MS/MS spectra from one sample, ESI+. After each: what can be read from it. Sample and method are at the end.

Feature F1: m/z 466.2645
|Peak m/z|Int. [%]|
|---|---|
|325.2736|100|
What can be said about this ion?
Tentative formulas, best first: C21H40NO10+, score 0.84. Top candidate: [M+NH4]+ of C21H36O10. The spectrum may be mixed. Elutes at 166 s. CE 30.

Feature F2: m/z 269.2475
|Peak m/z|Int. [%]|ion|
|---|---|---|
|109.1012|100|C8H13+ (C9H20O2 lost)|
|123.0810|88|C8H11O+ (C9H22O lost)|
|123.1160|64|C9H15+ (C8H18O2 lost)|
|137.9032|60||
|165.0902|75||
|191.2020|62||
What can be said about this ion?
Ion formula C17H33O2+; adduct and structure open. This scan alone may not settle the call. The spectrum may be mixed. Elutes at 166 s. CE 30.

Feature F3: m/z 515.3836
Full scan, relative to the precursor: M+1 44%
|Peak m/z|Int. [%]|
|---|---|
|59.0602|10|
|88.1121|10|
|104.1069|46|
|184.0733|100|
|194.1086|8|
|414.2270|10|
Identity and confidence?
Low-mass fragments fit 104.1069 C5H14NO+, 88.1121 C5H14N+, 59.0602 C2H7N2+. Often a marker: 104.1069 (choline); isomers are possible. Elutes at 166 s. CE 30.

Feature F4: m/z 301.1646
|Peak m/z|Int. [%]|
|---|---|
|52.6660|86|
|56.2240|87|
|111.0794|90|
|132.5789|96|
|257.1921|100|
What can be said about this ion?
Tentative composition C15H25O6+. Another ion of the same compound would help confirm this. Much of the strong signal is not assigned to this ion. The spectrum may be mixed. Elutes at 166 s. CE 30.

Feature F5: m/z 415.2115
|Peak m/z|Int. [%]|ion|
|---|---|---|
|68.5748|9||
|88.1120|17||
|108.6667|9||
|119.0853|100|C9H11+|
|154.3024|8||
|160.9229|9||
|254.4434|9||
Annotation?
Tentative composition C24H31O6+. The spectrum may be mixed. Elutes at 166 s. CE 30.
Structure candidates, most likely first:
- 0.26 Schizandrin, COc1cc2c(c(OC)c1OC)-c1c(cc(OC)c(OC)c1OC)CC(C)(O)C(C)C2 as [M+H-H2O]+
- 0.04 Dimethyldibenzylidene sorbitol, Cc1ccc(C2OC3COC(c4ccc(C)c(C)c4)OC3C(C(O)CO)O2)cc1C as [M+H]+
- 0.03 CCc1ccc(C2OC3COC(c4ccc(CC)cc4)OC3C(C(O)CO)O2)cc1 as [M+H]+
- 0.67 other

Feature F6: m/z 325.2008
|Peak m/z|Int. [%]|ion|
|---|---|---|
|57.0335|41|C3H5O+|
|57.0699|36|C4H9+|
|69.0699|69|C5H9+|
|71.0858|41|C5H11+|
|81.0703|42|C6H9+|
|83.0854|100|C6H11+|
|95.0855|54|C7H11+|
|109.1011|35|C8H13+|
|121.1011|38|C9H13+|
|297.2792|30||
Annotation?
Tentative composition C18H29O5+. The spectrum may be mixed. Elutes at 166 s. CE 30.
Structure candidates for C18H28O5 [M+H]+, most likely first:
- 0.14 Hymeglusin, CC(=CC(=O)O)C=C(C)CC(C)CCCCC1OC(=O)C1CO
- 0.86 other

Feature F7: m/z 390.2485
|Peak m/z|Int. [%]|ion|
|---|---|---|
|58.9102|42||
|88.1118|100|C5H14N+|
|102.0921|80|C5H12NO+|
|123.1166|64|C9H15+|
|149.0226|58|C8H5O3+|
|152.9840|43||
|385.9619|52||
Annotation?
Tentative composition C19H36NO7+. This scan alone may not settle the call. The spectrum may be mixed. Elutes at 167 s. CE 30.

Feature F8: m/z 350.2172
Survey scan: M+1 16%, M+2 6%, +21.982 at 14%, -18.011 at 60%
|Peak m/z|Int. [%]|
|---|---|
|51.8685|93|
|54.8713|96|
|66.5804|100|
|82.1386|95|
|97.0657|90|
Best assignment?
Tentative composition C16H32NO7+. This scan alone may not settle the call. Much of the strong signal is not assigned to this ion. Elutes at 167 s. CE 30.

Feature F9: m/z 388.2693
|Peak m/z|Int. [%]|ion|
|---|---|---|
|74.0965|20|C4H12N+|
|88.1118|100|C5H14N+|
|123.1177|21||
|165.9381|16||
|169.0859|19|C9H13O3+|
|202.9082|19||
|325.1205|17||
Identity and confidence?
Tentative composition C20H38NO6+. The spectrum may be mixed. Elutes at 167 s. CE 30.

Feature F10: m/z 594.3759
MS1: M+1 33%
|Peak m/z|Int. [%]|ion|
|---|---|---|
|86.0964|6|C5H12N+|
|184.0733|100|C5H15NO4P+|
|594.3769|6|C29H57NO9P+ precursor|
What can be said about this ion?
Tentatively the lipid PC 21:1;O (C29H56NO9P, [M+H]+). Elutes at 167 s. CE 30.

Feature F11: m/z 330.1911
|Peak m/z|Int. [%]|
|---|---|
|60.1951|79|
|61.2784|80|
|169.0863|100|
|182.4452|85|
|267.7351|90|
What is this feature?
Tentative composition C16H28NO6+. This scan alone may not settle the call. Much of the strong signal is not assigned to this ion. The spectrum may be mixed. Elutes at 168 s. CE 30.

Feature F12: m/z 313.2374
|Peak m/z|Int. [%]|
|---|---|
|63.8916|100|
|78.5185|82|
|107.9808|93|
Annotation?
Ion formula C18H33O4+; adduct and structure open. This scan alone may not settle the call. Much of the strong signal is not assigned to this ion. The spectrum may be mixed. Elutes at 168 s. CE 30.

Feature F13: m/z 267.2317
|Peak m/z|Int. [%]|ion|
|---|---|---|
|113.6773|87||
|121.1012|100|C9H13+ (C8H18O2 lost)|
|123.0803|95|C8H11O+ (C9H20O lost)|
|141.5763|72||
Which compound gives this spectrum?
Ion formula C17H31O2+; adduct and structure open. This scan alone may not settle the call. The spectrum may be mixed. Elutes at 168 s. CE 30.
Structure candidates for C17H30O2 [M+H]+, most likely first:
- 0.15 Capensifuranone, CCCC(C)CC(C)CC(C)C1OC(=O)C(C)=C1C
- 0.85 other

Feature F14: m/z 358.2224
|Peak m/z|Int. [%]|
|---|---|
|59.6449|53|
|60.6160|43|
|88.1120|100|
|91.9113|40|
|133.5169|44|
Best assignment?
Tentative composition C18H32NO6+. Another ion of the same compound would help confirm this. Much of the strong signal is not assigned to this ion. The spectrum may be mixed. Elutes at 168 s. CE 30.

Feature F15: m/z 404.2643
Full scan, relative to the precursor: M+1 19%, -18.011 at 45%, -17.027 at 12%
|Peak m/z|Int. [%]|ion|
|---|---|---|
|59.0603|49||
|88.1119|100|C5H14N+|
|97.0646|66|C6H9O+|
|99.0442|59|C5H7O2+|
|134.9953|43||
|253.9712|41||
Which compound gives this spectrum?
Tentative composition C20H38NO7+. This scan alone may not settle the call. Elutes at 168 s. CE 30.

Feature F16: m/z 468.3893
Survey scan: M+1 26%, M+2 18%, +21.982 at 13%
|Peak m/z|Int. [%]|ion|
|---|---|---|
|57.0699|49|C4H9+|
|59.0882|25||
|71.0856|69|C5H11+|
|85.1012|46|C6H13+|
|87.0774|24||
|88.1123|42||
|89.0597|81||
|133.0861|100||
|156.9524|22||
|177.1131|51||
|283.1747|37|C12H27O7+ (C12H27N lost)|
|324.1449|21||
|325.2742|44||
|327.2802|87||
|432.3123|20||
Which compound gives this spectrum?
Tentative composition C24H54NO7+. Elutes at 169 s. CE 30.

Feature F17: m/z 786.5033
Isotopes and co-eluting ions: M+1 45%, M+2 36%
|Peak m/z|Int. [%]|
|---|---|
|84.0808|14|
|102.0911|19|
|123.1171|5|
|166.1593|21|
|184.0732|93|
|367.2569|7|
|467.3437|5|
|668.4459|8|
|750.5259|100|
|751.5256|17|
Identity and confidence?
Precursor loses HCl to 750.5259. Low-mass fragments fit 102.0911 C5H12NO+, 84.0808 C5H10N+. Elutes at 169 s. CE 30.

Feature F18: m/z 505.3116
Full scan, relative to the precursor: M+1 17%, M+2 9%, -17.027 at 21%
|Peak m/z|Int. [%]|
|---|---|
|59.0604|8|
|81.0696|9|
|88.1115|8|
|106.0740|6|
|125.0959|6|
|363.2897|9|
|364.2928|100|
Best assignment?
Tentative composition C25H47NO7P+. What was isolated is the M+1 isotope of that ion. Elutes at 169 s. CE 30.

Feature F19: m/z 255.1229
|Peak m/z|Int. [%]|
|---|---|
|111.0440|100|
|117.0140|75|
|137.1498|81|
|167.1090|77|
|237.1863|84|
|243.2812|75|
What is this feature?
Tentative composition C13H19O5+. Another ion of the same compound would help confirm this. Much of the strong signal is not assigned to this ion. The spectrum may be mixed. Elutes at 169 s. CE 30.

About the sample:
Sample origin: Caenorhabditis elegans
MS platform: Thermo Orbitrap ID-X Tribrid
Method: positive mode lipidomics, C18
Material: whole worms (day 1 adults)
Time: day 1 adult
Medium: NGM plates with OP50, 51 mM NaCl
Genotype: osm-8(dr170) mutant
Sample: sample source: C.Elegans tissue
Title: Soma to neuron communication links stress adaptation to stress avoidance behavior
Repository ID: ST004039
